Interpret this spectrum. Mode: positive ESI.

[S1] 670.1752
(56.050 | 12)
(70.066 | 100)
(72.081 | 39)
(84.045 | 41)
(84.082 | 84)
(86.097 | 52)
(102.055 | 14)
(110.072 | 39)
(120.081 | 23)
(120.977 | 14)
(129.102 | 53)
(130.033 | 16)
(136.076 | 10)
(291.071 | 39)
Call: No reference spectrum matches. No confident formula. Small ions: 136.076 C8H10NO+, 120.081 C8H10N+, 110.072 C5H8N3+, 102.055 C4H8NO2+, 86.097 C5H12N+, 84.082 C5H10N+, 84.045 C4H6NO+, 72.081 C4H10N+, 70.066 C4H8N+, 56.050 C3H6N+.

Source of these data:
Study organism: Rattus norvegicus
Acquired on: Thermo Q Exactive HF-X Orbitrap
Preparation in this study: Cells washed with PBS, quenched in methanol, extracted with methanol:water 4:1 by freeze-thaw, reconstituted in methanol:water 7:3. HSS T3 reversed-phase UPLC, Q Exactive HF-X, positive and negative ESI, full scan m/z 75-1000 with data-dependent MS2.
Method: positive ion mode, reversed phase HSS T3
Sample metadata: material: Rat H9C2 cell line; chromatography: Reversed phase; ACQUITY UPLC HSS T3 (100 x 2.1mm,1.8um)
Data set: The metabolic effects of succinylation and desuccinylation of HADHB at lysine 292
